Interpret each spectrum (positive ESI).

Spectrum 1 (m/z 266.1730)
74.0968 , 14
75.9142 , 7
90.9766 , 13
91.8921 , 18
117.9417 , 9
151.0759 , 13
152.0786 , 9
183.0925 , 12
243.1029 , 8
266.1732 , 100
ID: Composition C13H25NNaO3+; not identified further. Another ion of the same compound would help confirm this. RT = 230 s

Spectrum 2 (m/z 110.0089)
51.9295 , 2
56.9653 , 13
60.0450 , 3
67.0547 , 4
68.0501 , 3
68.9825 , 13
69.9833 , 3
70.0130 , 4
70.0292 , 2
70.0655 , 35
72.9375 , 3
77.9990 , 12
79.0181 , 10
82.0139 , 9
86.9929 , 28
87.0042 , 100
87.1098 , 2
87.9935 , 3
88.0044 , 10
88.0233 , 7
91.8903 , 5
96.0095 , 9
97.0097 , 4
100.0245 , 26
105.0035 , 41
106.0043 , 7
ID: Probably not a sample metabolite as such: magnesium adduct ion, MgC3H4NO2+. RT = 231 s

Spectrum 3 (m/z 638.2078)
85.0287 , 8 (C4H5O2+)
103.0392 , 5 (C4H7O3+)
119.0858 , 16 (C9H11+)
131.0862 , 3
141.0189 , 12
143.0861 , 4
147.0808 , 59 (C10H11O+)
148.0843 , 7
157.1016 , 6 (C12H13+)
159.0808 , 10 (C11H11O+)
161.0964 , 7 (C11H13O+)
171.0809 , 29 (C12H11O+)
172.0841 , 3
185.0967 , 5
186.1001 , 3
189.0918 , 4
191.0330 , 100 (C11H8FS+)
192.0364 , 12
193.0291 , 3
201.0916 , 3
213.0915 , 7 (C14H13O2+)
231.1020 , 24 (C14H15O3+)
232.1055 , 4
249.1126 , 57 (C14H17O4+)
250.1156 , 6
267.1237 , 13
319.0966 , 3
330.1295 , 3
349.1060 , 15
350.1094 , 6
373.3994 , 3
391.1173 , 3
409.1262 , 4
460.9699 , 3
568.3223 , 3
574.3265 , 3
ID: Tentatively Cc1ccc(C2OC(CO)C(O)C(OC3OC(C(=O)O)C(O)C(O)C3O)C2O)cc1Cc1ccc(-c2ccc(F)cc2)s1 or a related isomer (C30H33FO11S, [M+NH4]+). RT = 231 s.
Chance of each structure for C30H33FO11S [M+NH4]+: Cc1ccc(C2OC(CO)C(O)C(O)C2OC2OC(C(=O)O)C(O)C(O)C2O)cc1Cc1ccc(-c2ccc(F)cc2)s1 9% | Cc1ccc(C2OC(COC3OC(C(=O)O)C(O)C(O)C3O)C(O)C(O)C2O)cc1Cc1ccc(-c2ccc(F)cc2)s1 (in silico) 6% | Cc1ccc(C2OC(CO)C(O)C(OC3OC(C(=O)O)C(O)C(O)C3O)C2O)cc1Cc1ccc(-c2ccc(F)cc2)s1 5% | something else 80%

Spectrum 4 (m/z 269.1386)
51.9398 , 3
56.0084 , 3
69.9188 , 4
77.0423 , 3
80.9482 , 4
96.0841 , 3
105.1429 , 2
135.0031 , 3
140.8954 , 3
163.0473 , 3
184.1003 , 11
185.0584 , 3
209.1177 , 100 (C12H17O3+ (C2H4O2 lost))
210.1214 , 11
211.1234 , 3
226.8409 , 3
251.1282 , 12 (C14H19O4+ (H2O lost))
264.1201 , 3
269.1371 , 4 (precursor)
ID: Ion C14H21O5+, likely [M+H]+ of C14H20O5; structure open. RT = 238 s.
Chance of each structure for C14H20O5 [M+H]+: CCCCCc1oc(CCC(=O)O)c(C(=O)O)c1C 51% | something else 49%

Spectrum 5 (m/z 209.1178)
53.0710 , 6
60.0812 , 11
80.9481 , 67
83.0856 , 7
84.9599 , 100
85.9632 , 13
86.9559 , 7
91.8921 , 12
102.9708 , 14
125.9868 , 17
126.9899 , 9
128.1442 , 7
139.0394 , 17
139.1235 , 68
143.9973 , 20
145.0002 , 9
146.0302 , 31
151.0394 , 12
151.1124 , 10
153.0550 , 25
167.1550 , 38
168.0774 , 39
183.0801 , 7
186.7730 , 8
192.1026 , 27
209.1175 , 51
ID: Tentative composition C12H17O3+. A better scan would help confirm this. Some main peaks are unassigned, so the spectrum may be mixed. RT = 238 s

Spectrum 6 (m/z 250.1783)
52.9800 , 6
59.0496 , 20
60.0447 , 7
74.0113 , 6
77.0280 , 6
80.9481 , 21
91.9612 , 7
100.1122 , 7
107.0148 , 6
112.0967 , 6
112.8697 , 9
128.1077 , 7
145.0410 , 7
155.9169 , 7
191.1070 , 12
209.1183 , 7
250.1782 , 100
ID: Composition C13H25NNaO2+; not identified further. Another ion of the same compound would help confirm this. RT = 243 s

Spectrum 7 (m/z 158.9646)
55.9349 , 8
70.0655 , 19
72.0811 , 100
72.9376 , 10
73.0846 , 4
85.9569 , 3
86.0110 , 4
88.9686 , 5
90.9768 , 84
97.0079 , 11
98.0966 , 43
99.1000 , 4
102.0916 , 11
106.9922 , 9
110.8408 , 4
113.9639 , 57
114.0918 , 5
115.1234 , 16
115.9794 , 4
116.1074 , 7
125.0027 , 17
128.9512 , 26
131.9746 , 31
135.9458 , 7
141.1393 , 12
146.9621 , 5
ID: Reads as inorganic or metal-containing ion. A better scan would help confirm this. RT = 243 s

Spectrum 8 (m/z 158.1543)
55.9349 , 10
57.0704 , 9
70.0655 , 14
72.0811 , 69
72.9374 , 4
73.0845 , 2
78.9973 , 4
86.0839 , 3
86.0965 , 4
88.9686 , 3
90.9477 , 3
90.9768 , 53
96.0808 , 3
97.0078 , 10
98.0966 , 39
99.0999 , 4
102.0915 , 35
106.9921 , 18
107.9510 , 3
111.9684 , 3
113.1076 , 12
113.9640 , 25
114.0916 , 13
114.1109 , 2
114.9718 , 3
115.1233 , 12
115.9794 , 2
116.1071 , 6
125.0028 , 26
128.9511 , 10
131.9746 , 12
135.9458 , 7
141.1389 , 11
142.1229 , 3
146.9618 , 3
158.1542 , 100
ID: Ion C9H20NO+, likely [M+H]+ of C9H19NO; structure open. RT = 245 s

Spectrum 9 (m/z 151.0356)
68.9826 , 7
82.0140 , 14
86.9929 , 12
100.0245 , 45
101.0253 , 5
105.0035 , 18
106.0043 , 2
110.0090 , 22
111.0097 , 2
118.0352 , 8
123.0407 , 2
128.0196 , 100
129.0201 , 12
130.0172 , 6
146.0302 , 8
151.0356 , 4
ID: Probably not a sample metabolite as such: magnesium adduct ion, MgC5H7N2O2+. RT = 245 s

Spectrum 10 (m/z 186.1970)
50.9174 , 6
55.9350 , 7
56.9653 , 6
63.0950 , 6
64.0142 , 6
70.0655 , 28 (C4H8N+ (C6H16N2 lost))
72.0811 , 100 (C4H10N+ (C6H14N2 lost))
73.0846 , 6
81.8966 , 6
84.9599 , 29
86.0841 , 9
98.0966 , 61 (C6H12N+ (C4H12N2 lost))
100.1122 , 38 (C6H14N+ (C4H10N2 lost))
100.9672 , 8
105.9350 , 7
109.0650 , 7
114.0041 , 6
114.0916 , 14
114.1155 , 8
115.1232 , 40 (C6H15N2+ (C4H9N lost))
115.9545 , 7
116.1073 , 23
116.9520 , 17
117.9597 , 16
118.9678 , 11
119.9755 , 39
134.9626 , 8
141.1393 , 30 (C8H17N2+ (C2H7N lost))
142.1230 , 16
143.1546 , 19 (C8H19N2+ (C2H5N lost))
144.1387 , 10
163.9406 , 7
169.1702 , 15 (C10H21N2+ (NH3 lost))
186.1965 , 16 (precursor)
ID: Ion C10H24N3+, likely [M+H]+ of C10H23N3; structure open. RT = 250 s

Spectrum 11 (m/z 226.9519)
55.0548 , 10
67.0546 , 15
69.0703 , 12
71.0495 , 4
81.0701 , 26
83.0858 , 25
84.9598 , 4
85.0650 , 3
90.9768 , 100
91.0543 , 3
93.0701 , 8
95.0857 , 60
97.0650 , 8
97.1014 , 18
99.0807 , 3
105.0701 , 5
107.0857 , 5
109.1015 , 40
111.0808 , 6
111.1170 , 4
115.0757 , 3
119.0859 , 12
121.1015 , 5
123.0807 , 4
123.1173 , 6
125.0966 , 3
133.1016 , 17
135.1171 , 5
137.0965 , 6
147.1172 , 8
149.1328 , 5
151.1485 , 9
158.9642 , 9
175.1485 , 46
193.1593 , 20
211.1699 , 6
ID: Probably not a sample metabolite as such: salt cluster ion, C3HO4F3Na3+. RT = 252 s

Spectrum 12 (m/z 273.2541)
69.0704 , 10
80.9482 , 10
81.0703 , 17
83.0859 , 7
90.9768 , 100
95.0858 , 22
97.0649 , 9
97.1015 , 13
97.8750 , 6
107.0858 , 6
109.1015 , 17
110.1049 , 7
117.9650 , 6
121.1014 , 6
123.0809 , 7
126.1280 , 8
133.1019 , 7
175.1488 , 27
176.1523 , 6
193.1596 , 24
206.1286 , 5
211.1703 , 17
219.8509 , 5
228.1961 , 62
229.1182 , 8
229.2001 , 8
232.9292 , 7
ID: Losses from the precursor: C2H7N to 228.1961. By mass alone: 126.1280 C8H16N+, 109.1015 C8H13+, 97.1015 C7H13+, 95.0858 C7H11+, 83.0859 C6H11+, 81.0703 C6H9+, 69.0704 C5H9+. RT = 252 s

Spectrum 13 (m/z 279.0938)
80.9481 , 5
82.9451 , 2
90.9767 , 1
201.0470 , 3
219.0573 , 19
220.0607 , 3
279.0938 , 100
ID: Tentative composition C18H16OP+. RT = 252 s

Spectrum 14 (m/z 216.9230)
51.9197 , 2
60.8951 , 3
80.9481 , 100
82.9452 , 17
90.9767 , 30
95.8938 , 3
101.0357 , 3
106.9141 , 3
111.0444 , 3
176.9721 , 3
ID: Probably not a sample metabolite as such: salt cluster ion, C2O2ClF3Na3+. RT = 254 s

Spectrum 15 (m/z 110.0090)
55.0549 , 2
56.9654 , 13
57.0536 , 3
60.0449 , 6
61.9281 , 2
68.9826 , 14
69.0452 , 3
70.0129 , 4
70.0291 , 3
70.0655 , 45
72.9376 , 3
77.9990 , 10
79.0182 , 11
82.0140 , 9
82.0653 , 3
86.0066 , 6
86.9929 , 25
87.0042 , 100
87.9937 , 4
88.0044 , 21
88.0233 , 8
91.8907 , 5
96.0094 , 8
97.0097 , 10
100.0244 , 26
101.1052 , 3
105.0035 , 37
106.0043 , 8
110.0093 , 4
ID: Probably not a sample metabolite as such: magnesium adduct ion, MgC3H4NO2+. RT = 255 s

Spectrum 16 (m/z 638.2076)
85.0286 , 8 (C4H5O2+)
95.0129 , 4 (C5H3O2+)
103.0392 , 8 (C4H7O3+)
119.0859 , 21 (C9H11+)
131.0861 , 4
133.1015 , 3
141.0187 , 17 (C6H5O4+)
143.0862 , 2
147.0808 , 67 (C10H11O+)
148.0842 , 6
157.1015 , 6 (C12H13+)
159.0291 , 5 (C6H7O5+)
159.0807 , 10 (C11H11O+)
161.0963 , 9 (C11H13O+)
171.0807 , 36 (C12H11O+)
172.0842 , 3
173.0962 , 2
185.0967 , 6
191.0330 , 100 (C11H8FS+)
192.0364 , 10
201.0917 , 6
213.0918 , 7
231.1019 , 22 (C14H15O3+)
232.1053 , 5
249.1124 , 59 (C14H17O4+)
250.1158 , 6
267.1232 , 10 (C14H19O5+)
295.0965 , 3
317.0787 , 2
325.1059 , 7
349.1060 , 17
350.1090 , 5
391.1173 , 5 (C23H19O6+)
409.1276 , 5
427.1387 , 4
427.1671 , 2
ID: Tentatively Cc1ccc(C2OC(CO)C(O)C(OC3OC(C(=O)O)C(O)C(O)C3O)C2O)cc1Cc1ccc(-c2ccc(F)cc2)s1 or a related isomer (C30H33FO11S, [M+NH4]+). RT = 256 s.
Chance of each structure for C30H33FO11S [M+NH4]+: Cc1ccc(C2OC(CO)C(O)C(O)C2OC2OC(C(=O)O)C(O)C(O)C2O)cc1Cc1ccc(-c2ccc(F)cc2)s1 9% | Cc1ccc(C2OC(COC3OC(C(=O)O)C(O)C(O)C3O)C(O)C(O)C2O)cc1Cc1ccc(-c2ccc(F)cc2)s1 (in silico) 6% | Cc1ccc(C2OC(CO)C(O)C(OC3OC(C(=O)O)C(O)C(O)C3O)C2O)cc1Cc1ccc(-c2ccc(F)cc2)s1 5% | something else 80%

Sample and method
Organism or sample type: Homo sapiens
Acquired on: Q Exactive
Sample metadata: material: serum
Study: U19 T1000 Serum Untargeted Metabolomics
